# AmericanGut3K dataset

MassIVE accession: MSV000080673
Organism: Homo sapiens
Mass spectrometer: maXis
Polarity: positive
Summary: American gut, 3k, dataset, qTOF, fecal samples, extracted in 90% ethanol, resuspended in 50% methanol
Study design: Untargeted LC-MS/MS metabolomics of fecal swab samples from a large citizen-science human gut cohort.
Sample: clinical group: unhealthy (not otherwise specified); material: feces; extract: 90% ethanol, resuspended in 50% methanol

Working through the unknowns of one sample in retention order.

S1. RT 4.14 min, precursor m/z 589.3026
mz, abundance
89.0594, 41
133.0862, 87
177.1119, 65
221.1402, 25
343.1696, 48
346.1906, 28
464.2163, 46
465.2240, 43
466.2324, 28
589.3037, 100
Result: C33H41N4O6+; most likely C33H40N4O6 as [M+H]+. No structure assigned. Likely class: Tetrapyrroles and derivatives. A better scan would help confirm this.
Peak assignments: m/z 589.3037 C33H41N4O6+ (precursor) | m/z 466.2324 C26H32N3O5+ | m/z 465.2240 C28H33O6+ | m/z 464.2163 C26H30N3O5+ | m/z 346.1906 C22H24N3O+ | m/z 343.1696 C24H23O2+

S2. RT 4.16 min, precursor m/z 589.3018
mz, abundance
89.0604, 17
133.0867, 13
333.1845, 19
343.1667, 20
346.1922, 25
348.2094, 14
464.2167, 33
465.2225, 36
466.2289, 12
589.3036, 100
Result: C33H41N4O6+; most likely C33H40N4O6 as [M+H]+. No structure assigned. Likely class: Tetrapyrroles and derivatives.
Candidates for C33H40N4O6 [M+H]+, with the chance of each: 0.10 CC=C1C(=CC2=NC(=Cc3[nH]c(CC4NC(=O)C(CC)=C4C)c(C)c3CCC(=O)O)C(CCC(=O)O)=C2C)NC(=O)C1C (in silico) | 0.90 other
Peak assignments: m/z 589.3036 C33H41N4O6+ (precursor) | m/z 465.2225 C26H31N3O5+• | m/z 464.2167 C26H30N3O5+ | m/z 348.2094 C24H28O2+• | m/z 333.1845 C23H25O2+

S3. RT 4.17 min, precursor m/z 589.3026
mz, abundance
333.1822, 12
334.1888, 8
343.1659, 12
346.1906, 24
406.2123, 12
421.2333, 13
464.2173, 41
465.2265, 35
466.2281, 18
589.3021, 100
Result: C33H41N4O6+; most likely C33H40N4O6 as [M+H]+. No structure assigned. Likely class: Tetrapyrroles and derivatives.
Candidates for C33H40N4O6 [M+H]+, with the chance of each: 0.13 CC=C1C(=CC2=NC(=Cc3[nH]c(CC4NC(=O)C(CC)=C4C)c(C)c3CCC(=O)O)C(CCC(=O)O)=C2C)NC(=O)C1C (in silico) | 0.87 other
Peak assignments: m/z 589.3021 C33H41N4O6+ (precursor) | m/z 465.2265 C28H33O6+ | m/z 464.2173 C26H30N3O5+ | m/z 421.2333 C22H33N2O6+ | m/z 406.2123 C24H28N3O3+ | m/z 346.1906 C22H24N3O+ | m/z 343.1659 C19H23N2O4+ | m/z 334.1888 C21H24N3O+

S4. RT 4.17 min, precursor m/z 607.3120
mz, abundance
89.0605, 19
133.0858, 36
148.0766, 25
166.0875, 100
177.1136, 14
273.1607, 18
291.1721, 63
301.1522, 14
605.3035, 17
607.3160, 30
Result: Ion formula probably C33H43N4O7+. Likely class: Tetrapyrroles and derivatives. A better scan would help confirm this.
Peak assignments: m/z 607.3160 C33H43N4O7+ (precursor) | m/z 273.1607 C16H21N2O2+

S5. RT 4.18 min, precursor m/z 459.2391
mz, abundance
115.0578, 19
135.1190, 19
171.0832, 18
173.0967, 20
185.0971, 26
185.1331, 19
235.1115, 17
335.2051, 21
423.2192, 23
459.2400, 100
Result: Ion formula probably C26H35O7+. A better scan would help confirm this. Much of the strong signal is not assigned to this ion.

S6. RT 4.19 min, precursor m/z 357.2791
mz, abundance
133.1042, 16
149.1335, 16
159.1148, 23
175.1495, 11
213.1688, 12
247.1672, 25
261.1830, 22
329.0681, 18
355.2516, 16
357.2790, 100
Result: The ion is C24H37O2+.

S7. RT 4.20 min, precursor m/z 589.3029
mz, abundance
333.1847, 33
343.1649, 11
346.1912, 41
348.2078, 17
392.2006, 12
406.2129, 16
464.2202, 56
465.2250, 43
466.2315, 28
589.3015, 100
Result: C33H41N4O6+; most likely C33H40N4O6 as [M+H]+. No structure assigned. Likely class: Tetrapyrroles and derivatives.
Candidates for C33H40N4O6 [M+H]+, with the chance of each: 0.10 CC=C1C(=CC2=NC(=Cc3[nH]c(CC4NC(=O)C(CC)=C4C)c(C)c3CCC(=O)O)C(CCC(=O)O)=C2C)NC(=O)C1C (in silico) | 0.90 other
Peak assignments: m/z 589.3015 C33H41N4O6+ (precursor) | m/z 466.2315 C26H32N3O5+ | m/z 465.2250 C28H33O6+ | m/z 464.2202 C31H30NO3+ | m/z 406.2129 C24H28N3O3+ | m/z 392.2006 C28H26NO+ | m/z 346.1912 C22H24N3O+ | m/z 343.1649 C19H23N2O4+ | m/z 333.1847 C23H25O2+

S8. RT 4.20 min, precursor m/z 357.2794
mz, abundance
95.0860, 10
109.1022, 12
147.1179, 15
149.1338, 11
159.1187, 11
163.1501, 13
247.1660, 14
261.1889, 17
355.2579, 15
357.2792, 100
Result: The ion is C24H37O2+. A better scan would help confirm this.

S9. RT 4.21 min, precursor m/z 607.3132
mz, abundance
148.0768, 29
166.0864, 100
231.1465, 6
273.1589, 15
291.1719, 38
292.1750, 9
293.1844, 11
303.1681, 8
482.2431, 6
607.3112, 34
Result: Ion formula probably C33H43N4O7+. Likely class: Tetrapyrroles and derivatives.
Peak assignments: m/z 607.3112 C33H43N4O7+ (precursor) | m/z 482.2431 C30H32N3O3+ | m/z 303.1681 C17H23N2O3+ | m/z 293.1844 C16H25N2O3+ | m/z 273.1589 C16H21N2O2+ | m/z 166.0864 C9H12NO2+

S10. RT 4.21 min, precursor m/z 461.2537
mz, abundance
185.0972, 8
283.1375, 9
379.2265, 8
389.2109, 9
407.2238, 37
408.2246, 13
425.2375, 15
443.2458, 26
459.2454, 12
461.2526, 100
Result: Ion formula probably C26H37O7+. A better scan would help confirm this.

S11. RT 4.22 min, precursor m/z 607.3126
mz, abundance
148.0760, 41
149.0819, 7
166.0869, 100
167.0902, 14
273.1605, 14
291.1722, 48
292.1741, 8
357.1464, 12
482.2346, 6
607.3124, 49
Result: C33H43N4O7+; most likely C33H42N4O7 as [M+H]+. No structure assigned. Likely class: Tetrapyrroles and derivatives.
Peak assignments: m/z 607.3124 C33H43N4O7+ (precursor) | m/z 482.2346 C31H32NO4+ | m/z 273.1605 C16H21N2O2+ | m/z 166.0869 C9H12NO2+ | m/z 148.0760 C9H10NO+

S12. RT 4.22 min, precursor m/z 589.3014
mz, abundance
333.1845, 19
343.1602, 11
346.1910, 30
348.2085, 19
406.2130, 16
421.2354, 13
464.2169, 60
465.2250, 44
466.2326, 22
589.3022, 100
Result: C33H41N4O6+; most likely C33H40N4O6 as [M+H]+. No structure assigned. Likely class: Tetrapyrroles and derivatives.
Candidates for C33H40N4O6 [M+H]+, with the chance of each: 0.13 CC=C1C(=CC2=NC(=Cc3[nH]c(CC4NC(=O)C(CC)=C4C)c(C)c3CCC(=O)O)C(CCC(=O)O)=C2C)NC(=O)C1C (in silico) | 0.87 other
Peak assignments: m/z 589.3022 C33H41N4O6+ (precursor) | m/z 466.2326 C26H32N3O5+ | m/z 465.2250 C28H33O6+ | m/z 464.2169 C26H30N3O5+ | m/z 346.1910 C22H24N3O+ | m/z 343.1602 C14H23N4O6+ | m/z 333.1845 C23H25O2+

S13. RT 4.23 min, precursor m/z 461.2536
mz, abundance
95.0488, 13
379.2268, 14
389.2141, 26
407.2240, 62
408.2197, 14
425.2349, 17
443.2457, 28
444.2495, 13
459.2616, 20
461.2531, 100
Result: The ion is C26H37O7+. A better scan would help confirm this.

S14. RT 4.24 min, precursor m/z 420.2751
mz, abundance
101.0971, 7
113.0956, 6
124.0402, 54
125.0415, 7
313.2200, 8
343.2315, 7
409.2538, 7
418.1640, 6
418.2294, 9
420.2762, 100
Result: Ion formula probably C24H38NO5+. A better scan would help confirm this.

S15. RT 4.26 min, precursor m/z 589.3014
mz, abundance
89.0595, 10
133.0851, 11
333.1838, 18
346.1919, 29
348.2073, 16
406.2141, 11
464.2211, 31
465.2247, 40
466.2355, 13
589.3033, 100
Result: C33H41N4O6+; most likely C33H40N4O6 as [M+H]+. No structure assigned. Likely class: Tetrapyrroles and derivatives.
Candidates for C33H40N4O6 [M+H]+, with the chance of each: 0.10 CC=C1C(=CC2=NC(=Cc3[nH]c(CC4NC(=O)C(CC)=C4C)c(C)c3CCC(=O)O)C(CCC(=O)O)=C2C)NC(=O)C1C (in silico) | 0.90 other
Peak assignments: m/z 589.3033 C33H41N4O6+ (precursor) | m/z 465.2247 C28H33O6+ | m/z 464.2211 C31H30NO3+ | m/z 348.2073 C22H26N3O+ | m/z 346.1919 C22H24N3O+ | m/z 333.1838 C23H25O2+

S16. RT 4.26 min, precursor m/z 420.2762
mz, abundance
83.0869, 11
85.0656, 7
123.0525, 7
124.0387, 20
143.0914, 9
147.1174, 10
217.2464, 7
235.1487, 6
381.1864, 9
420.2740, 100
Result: Ion formula probably C24H38NO5+. A better scan would help confirm this.

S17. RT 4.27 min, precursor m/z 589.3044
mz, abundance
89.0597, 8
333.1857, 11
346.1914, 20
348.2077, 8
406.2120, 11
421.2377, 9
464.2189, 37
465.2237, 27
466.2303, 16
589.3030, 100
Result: C33H41N4O6+; most likely C33H40N4O6 as [M+H]+. No structure assigned.
Candidates for C33H40N4O6 [M+H]+, with the chance of each: 0.13 CC=C1C(=CC2=NC(=Cc3[nH]c(CC4NC(=O)C(CC)=C4C)c(C)c3CCC(=O)O)C(CCC(=O)O)=C2C)NC(=O)C1C (in silico) | 0.87 other
Peak assignments: m/z 589.3030 C33H41N4O6+ (precursor) | m/z 466.2303 C26H32N3O5+ | m/z 465.2237 C28H33O6+ | m/z 406.2120 C24H28N3O3+ | m/z 346.1914 C22H24N3O+ | m/z 333.1857 C23H25O2+

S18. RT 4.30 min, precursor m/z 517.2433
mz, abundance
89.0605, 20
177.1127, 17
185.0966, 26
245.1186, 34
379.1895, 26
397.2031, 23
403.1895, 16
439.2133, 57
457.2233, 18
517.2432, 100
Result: C28H37O9+; most likely C28H36O9 as [M+H]+. No structure assigned.
Candidates for C28H36O9 [M+H]+, with the chance of each: 0.06 CC(=O)OC1CC(O)C23COC(O)C1(C)C2CC(O)C1(C)C2C(=O)CC(c4ccoc4)C2(C)CC(=O)C13 | 0.04 CC(=O)OC12CC(=O)C3=C(C(=O)CC4C(C)(C)C(=O)CCC34C)C1(C)C(=O)CC2C(C)(O)CCC(=O)O | 0.90 other
Peak assignments: m/z 517.2432 C28H37O9+ (precursor) | m/z 457.2233 C26H33O7+ loss of C2H4O2 | m/z 439.2133 C26H31O6+ loss of C2H6O3 | m/z 403.1895 C26H27O4+ | m/z 379.1895 C24H27O4+ | m/z 185.0966 C13H13O+ | m/z 177.1127 C8H17O4+ | m/z 89.0605 C4H9O2+

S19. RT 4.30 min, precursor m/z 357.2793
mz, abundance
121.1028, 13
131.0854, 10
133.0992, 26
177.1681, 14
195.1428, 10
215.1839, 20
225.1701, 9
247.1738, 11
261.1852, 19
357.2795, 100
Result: Ion formula probably C24H37O2+.

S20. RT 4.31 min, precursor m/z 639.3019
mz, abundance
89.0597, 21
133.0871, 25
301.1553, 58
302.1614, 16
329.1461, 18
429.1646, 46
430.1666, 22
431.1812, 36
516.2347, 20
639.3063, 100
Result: Fragments with one fitting formula: 89.0597 C4H9O2+.

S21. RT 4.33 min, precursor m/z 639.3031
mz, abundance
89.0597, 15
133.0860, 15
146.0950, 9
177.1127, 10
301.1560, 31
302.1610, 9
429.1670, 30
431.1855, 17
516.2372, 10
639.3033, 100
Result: Fragments with one fitting formula: 89.0597 C4H9O2+.

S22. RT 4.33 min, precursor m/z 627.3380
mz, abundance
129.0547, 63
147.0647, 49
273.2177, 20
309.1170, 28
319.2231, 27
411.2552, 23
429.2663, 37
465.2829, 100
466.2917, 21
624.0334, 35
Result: Ion formula probably C33H47N4O8+. This spectrum alone may not be enough to confirm it.
Peak assignments: m/z 429.2663 C27H33N4O+ | m/z 319.2231 C15H31N2O5+ | m/z 309.1170 C13H17N4O5+ | m/z 273.2177 C14H29N2O3+ | m/z 147.0647 C6H11O4+ | m/z 129.0547 C6H9O3+

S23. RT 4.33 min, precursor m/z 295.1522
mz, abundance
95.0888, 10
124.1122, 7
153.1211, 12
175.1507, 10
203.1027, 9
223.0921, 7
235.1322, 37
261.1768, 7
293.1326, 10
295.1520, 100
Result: Ion formula probably C14H24NaO5+. A better scan would help confirm this.

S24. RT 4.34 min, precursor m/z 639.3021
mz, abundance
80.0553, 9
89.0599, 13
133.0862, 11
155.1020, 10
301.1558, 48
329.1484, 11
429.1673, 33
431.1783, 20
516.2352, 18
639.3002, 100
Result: Fragments with one fitting formula: 89.0599 C4H9O2+.

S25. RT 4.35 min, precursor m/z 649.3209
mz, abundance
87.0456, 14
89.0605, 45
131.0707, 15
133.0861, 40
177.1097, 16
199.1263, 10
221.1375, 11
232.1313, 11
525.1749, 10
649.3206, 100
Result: Fragments with one fitting formula: 131.0707 C6H11O3+, 89.0605 C4H9O2+.

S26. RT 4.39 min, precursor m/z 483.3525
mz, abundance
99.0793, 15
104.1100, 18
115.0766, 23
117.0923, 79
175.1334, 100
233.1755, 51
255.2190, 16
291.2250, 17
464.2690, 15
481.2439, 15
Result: [M+H]+ of C24H50O9, probably PPG (8), CC(O)COC(C)COC(C)COC(C)COC(C)COC(C)COC(C)COC(C)CO.

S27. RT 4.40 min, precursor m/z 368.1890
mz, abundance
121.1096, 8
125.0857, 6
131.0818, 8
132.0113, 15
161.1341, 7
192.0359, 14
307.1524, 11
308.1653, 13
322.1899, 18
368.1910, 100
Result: Unknown.

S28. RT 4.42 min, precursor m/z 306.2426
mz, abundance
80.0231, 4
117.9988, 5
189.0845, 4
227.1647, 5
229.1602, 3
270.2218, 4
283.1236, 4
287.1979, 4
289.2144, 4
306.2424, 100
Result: Ion formula probably C19H32NO2+.

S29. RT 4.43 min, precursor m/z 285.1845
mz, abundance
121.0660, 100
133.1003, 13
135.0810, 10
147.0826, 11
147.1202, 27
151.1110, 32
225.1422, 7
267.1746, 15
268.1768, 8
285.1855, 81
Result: The ion is C19H25O2+. A better scan would help confirm this.

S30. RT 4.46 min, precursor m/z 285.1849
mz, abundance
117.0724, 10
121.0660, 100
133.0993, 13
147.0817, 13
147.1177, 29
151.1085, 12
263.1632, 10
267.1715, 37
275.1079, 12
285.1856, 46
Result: The ion is C19H25O2+. A better scan would help confirm this.

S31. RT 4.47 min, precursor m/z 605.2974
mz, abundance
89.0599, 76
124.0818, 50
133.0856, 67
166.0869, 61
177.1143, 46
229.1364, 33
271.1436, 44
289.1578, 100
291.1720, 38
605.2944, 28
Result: C33H41N4O7+; most likely C33H40N4O7 as [M+H]+. No structure assigned. A better scan would help confirm this.
Peak assignments: m/z 605.2944 C33H41N4O7+ (precursor) | m/z 289.1578 C21H21O+ | m/z 271.1436 C16H19N2O2+ | m/z 166.0869 C9H12NO2+

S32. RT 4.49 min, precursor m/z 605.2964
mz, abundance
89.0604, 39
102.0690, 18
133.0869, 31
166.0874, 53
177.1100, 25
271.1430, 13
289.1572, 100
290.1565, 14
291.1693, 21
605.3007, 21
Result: C33H41N4O7+; most likely C33H40N4O7 as [M+H]+. No structure assigned.
Peak assignments: m/z 605.3007 C33H41N4O7+ (precursor) | m/z 291.1693 C16H23N2O3+ | m/z 289.1572 C21H21O+ | m/z 271.1430 C16H19N2O2+

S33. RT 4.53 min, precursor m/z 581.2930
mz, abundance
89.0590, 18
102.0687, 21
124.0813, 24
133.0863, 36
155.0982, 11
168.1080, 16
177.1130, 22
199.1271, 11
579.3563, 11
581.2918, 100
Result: Fragments with one fitting formula: 89.0590 C4H9O2+.

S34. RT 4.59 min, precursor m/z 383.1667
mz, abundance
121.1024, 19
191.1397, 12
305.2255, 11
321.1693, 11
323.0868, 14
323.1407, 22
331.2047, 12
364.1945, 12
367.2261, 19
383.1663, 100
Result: Ion formula probably C17H28NaO8+. A better scan would help confirm this.
